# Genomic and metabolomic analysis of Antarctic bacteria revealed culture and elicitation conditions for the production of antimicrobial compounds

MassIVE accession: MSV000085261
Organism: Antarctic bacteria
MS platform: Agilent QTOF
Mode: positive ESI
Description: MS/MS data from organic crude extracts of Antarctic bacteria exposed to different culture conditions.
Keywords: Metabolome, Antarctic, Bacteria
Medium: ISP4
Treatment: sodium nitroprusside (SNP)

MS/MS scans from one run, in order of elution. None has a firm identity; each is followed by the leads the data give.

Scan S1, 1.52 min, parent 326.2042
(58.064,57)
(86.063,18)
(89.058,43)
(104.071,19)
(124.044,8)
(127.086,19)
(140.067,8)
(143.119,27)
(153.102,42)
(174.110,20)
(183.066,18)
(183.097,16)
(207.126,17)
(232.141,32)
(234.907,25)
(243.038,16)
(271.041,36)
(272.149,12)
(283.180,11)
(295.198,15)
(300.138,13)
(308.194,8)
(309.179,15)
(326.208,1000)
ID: Mass differences fit NH3 to 309.179, H2O to 308.194. Tentative formulas, best first: C16H28N3O4+ (58% of fragment height). The first would be C16H27N3O4 as [M+H]+. Assuming C16H28N3O4+: assigned ions: 309.179 C16H25N2O4+, 308.194 C16H26N3O3+, 183.066 C9H11O4+, 153.102 C8H13N2O+, 127.086 C6H11N2O+, 104.071 C4H10NO2+, 58.064 C3H8N+. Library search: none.

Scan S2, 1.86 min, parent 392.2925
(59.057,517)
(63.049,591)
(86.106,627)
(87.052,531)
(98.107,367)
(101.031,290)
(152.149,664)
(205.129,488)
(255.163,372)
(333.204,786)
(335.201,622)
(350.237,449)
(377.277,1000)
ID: Ion formula probably C27H38NO+. Another ion of the same compound would help confirm this.

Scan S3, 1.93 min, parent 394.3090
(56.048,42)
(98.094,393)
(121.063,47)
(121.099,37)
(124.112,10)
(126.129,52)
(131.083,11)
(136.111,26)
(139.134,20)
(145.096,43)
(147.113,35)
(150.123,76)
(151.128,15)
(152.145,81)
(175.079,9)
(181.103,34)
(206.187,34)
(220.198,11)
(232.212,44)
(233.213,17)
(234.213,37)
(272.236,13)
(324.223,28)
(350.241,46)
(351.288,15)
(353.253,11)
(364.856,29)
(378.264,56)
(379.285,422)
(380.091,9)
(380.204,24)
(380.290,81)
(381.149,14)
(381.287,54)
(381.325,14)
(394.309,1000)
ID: Ion formula probably C27H40NO+. This scan alone may not settle the call.

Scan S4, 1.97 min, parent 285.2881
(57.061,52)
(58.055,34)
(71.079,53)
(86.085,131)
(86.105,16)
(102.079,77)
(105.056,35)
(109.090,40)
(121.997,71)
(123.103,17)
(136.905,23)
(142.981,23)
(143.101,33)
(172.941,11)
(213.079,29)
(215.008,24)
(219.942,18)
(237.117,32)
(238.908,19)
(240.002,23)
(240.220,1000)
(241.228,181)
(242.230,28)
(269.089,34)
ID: The ion is C17H37N2O+. This scan alone may not settle the call.

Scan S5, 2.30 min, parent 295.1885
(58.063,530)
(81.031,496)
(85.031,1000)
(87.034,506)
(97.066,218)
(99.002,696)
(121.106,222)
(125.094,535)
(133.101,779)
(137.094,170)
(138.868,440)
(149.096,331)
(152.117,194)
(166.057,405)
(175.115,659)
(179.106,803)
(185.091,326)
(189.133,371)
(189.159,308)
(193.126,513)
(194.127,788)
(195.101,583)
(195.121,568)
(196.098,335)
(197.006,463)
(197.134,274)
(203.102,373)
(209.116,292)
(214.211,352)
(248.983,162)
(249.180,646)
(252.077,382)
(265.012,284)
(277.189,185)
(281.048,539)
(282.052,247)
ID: Ion formula probably C17H27O4+. Some main peaks are unassigned, so the spectrum may be mixed.

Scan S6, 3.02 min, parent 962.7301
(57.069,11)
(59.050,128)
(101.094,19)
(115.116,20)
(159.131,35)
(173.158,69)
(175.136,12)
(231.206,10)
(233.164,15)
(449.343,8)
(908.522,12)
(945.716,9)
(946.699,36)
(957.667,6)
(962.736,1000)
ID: Fragments with one fitting formula: 59.050 C3H7O+, 57.069 C4H9+. No formula scored well. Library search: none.

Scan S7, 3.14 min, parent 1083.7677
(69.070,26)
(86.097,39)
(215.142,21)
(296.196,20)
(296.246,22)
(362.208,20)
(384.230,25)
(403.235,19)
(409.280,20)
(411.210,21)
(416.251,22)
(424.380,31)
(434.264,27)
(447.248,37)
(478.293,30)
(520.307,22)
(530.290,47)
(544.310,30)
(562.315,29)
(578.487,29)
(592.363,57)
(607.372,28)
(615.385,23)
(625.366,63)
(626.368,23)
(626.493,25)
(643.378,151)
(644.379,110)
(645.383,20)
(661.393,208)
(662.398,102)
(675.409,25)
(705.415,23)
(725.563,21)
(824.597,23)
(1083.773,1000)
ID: Fragments with one fitting formula: 86.097 C5H12N+, 69.070 C5H9+. No formula scored well. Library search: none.

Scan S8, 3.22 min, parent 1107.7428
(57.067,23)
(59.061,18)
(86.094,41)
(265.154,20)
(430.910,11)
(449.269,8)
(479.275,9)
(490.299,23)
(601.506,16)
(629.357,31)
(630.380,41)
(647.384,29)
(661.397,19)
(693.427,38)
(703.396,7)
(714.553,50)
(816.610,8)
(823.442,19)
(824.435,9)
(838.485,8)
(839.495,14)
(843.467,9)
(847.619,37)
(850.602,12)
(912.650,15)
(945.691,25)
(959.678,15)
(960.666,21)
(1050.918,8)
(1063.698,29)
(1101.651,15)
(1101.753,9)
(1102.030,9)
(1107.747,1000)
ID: Mass differences fit C6H10O5 to 945.691. Fragments with one fitting formula: 59.061 C2H7N2+. No formula scored well. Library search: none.

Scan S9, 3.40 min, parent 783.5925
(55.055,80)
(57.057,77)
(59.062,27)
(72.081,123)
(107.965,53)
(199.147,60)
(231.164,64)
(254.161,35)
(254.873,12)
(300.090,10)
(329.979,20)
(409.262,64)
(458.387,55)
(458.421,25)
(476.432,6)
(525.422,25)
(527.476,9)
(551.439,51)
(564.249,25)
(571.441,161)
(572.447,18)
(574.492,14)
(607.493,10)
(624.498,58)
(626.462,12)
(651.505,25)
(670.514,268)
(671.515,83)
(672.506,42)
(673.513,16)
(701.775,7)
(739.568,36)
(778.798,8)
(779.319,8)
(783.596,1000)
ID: Fragments with one fitting formula: 72.081 C4H10N+, 55.055 C4H7+. No formula scored well. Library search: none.
